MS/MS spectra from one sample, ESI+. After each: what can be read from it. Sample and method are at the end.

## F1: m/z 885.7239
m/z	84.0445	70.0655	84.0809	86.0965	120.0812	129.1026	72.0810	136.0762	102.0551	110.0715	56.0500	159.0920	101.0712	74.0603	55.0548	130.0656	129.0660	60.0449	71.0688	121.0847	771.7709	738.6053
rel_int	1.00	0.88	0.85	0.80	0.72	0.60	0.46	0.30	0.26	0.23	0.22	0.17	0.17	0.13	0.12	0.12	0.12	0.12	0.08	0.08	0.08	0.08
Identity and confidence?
Fragments with one fitting formula: 159.0920 C10H11N2+, 136.0762 C8H10NO+, 130.0656 C9H8N+, 129.1026 C6H13N2O+, 129.0660 C5H9N2O2+, 120.0812 C8H10N+, 110.0715 C5H8N3+, 102.0551 C4H8NO2+, 101.0712 C4H9N2O+, 86.0965 C5H12N+, 84.0809 C5H10N+, 84.0445 C4H6NO+, 74.0603 C3H8NO+, 72.0810 C4H10N+, 70.0655 C4H8N+, 60.0449 C2H6NO+, 56.0500 C3H6N+, 55.0548 C4H7+. Possible markers: 159.0920 (tryptophan immonium), 136.0762 (tyrosine immonium), 120.0812 (phenylalanine immonium). RT = 272 s

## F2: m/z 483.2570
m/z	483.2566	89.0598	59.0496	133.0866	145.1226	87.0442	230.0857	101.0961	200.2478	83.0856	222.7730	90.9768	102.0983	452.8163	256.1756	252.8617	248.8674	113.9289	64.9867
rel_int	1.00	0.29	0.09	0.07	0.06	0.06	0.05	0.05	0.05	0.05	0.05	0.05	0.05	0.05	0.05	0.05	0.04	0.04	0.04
assignment	precursor	C4H9O2+	C3H7O+	C6H13O3+	C8H17O2+	C4H7O2+	-	C6H13O+	-	C6H11+	-	-	-	-	-	-	-	-	HO4+
Annotation?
C23H40NaO9+; most likely C23H40O9 as [M+Na]+. No structure assigned. A better scan would help confirm this. RT = 275 s

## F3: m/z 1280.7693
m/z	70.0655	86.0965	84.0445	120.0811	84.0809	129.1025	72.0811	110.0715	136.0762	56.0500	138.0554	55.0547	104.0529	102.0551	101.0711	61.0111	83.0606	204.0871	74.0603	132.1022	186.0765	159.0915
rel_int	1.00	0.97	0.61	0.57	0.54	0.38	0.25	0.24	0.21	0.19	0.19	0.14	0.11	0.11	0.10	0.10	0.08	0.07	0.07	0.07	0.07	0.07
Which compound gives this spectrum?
Fragments with one fitting formula: 159.0915 C10H11N2+, 138.0554 C7H8NO2+, 136.0762 C8H10NO+, 132.1022 C6H14NO2+, 129.1025 C6H13N2O+, 120.0811 C8H10N+, 110.0715 C5H8N3+, 102.0551 C4H8NO2+, 101.0711 C4H9N2O+, 86.0965 C5H12N+, 84.0809 C5H10N+, 84.0445 C4H6NO+, 83.0606 C4H7N2+, 74.0603 C3H8NO+, 72.0811 C4H10N+, 70.0655 C4H8N+, 56.0500 C3H6N+, 55.0547 C4H7+. Possible markers: 136.0762 (tyrosine immonium), 120.0811 (phenylalanine immonium), 110.0715 (histidine immonium). RT = 280 s

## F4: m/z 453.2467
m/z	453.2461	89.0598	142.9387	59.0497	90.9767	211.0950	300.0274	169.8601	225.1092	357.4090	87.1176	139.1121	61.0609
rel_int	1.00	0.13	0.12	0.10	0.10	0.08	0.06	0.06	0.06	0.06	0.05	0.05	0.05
assignment	precursor	C4H9O2+	-	C3H7O+	-	C9H16NaO4+	-	-	C10H18NaO4+	-	C6H15+	C9H15O+	-
Identity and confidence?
C22H38NaO8+; most likely C22H38O8 as [M+Na]+. No structure assigned. This ion alone may not settle the call. RT = 285 s

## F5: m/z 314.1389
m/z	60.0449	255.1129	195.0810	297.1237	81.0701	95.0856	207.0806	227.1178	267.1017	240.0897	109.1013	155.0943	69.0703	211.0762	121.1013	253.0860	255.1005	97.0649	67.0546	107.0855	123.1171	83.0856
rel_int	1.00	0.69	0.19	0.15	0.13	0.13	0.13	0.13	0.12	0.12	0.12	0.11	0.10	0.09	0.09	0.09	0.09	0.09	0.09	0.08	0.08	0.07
assignment	C2H6NO+	-	C14H11O+	-	C6H9+	C7H11+	C15H11O+	-	C17H15O3+ (loss of CH5NO)	-	C8H13+	-	C5H9+	C14H11O2+	C9H13+	C16H13O3+ (loss of C2H7NO)	-	C6H9O+	C5H7+	C8H11+	C9H15+	C6H11+
What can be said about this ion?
Tentative composition C18H20NO4+. RT = 287 s

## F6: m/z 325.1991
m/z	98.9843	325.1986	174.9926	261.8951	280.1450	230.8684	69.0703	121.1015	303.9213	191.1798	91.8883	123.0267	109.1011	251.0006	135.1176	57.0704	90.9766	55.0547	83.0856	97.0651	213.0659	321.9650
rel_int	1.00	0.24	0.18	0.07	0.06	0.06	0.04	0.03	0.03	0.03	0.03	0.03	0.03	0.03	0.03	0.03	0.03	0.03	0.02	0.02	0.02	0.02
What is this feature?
C16H30NaO5+; most likely C16H30O5 as [M+Na]+. No structure assigned. This ion alone may not settle the call. RT = 293 s

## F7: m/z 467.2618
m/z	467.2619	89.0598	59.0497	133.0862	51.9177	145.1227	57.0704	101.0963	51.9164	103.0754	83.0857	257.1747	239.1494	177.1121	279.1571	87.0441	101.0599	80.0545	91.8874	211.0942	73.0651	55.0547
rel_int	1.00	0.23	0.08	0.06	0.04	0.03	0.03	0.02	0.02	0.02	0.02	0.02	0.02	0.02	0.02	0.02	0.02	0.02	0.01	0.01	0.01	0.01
assignment	precursor	C4H9O2+	C3H7O+	C6H13O3+	-	C8H17O2+	C4H9+	C6H13O+	-	C5H11O2+	C6H11+	C14H25O4+	C10H23O6+	C8H17O4+	C14H24NaO4+	C4H7O2+	C5H9O2+	-	-	C9H16NaO4+	C4H9O+	C4H7+
Which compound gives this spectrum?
C23H40NaO8+; most likely C23H40O8 as [M+Na]+. No structure assigned. RT = 296 s

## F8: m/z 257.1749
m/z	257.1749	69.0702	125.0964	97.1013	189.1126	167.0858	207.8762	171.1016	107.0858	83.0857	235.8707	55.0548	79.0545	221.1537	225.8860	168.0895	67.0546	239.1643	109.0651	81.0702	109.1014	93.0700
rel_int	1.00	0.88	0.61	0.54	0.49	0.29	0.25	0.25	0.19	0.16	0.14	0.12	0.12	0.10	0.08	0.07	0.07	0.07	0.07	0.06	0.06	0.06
assignment	precursor	C5H9+	C8H13O+	C7H13+	C9H17O4+ (loss of C5H8)	-	-	C9H15O3+ (loss of C5H10O)	C8H11+	C6H11+	-	C4H7+	C6H7+	C14H21O2+ (loss of 2 H2O)	-	-	C5H7+	C14H23O3+ (loss of H2O)	C7H9O+	C6H9+	C8H13+	C7H9+
Which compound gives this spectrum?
C14H25O4+; most likely C14H24O4 as [M+H]+. No structure assigned. RT = 297 s.
Candidates for C14H24O4 [M+H]+, with the chance of each: 0.21 1,7-dioxacyclohexadecane-8,16-dione, O=C1CCCCCCCC(=O)OCCCCCO1 | 0.21 3,3-dimethyl-1,5-dioxacyclotetradecane-6,14-dione, CC1(C)COC(=O)CCCCCCCC(=O)OC1 | 0.58 none of these

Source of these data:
Organism or sample type: Homo sapiens
Instrument: Q Exactive
Study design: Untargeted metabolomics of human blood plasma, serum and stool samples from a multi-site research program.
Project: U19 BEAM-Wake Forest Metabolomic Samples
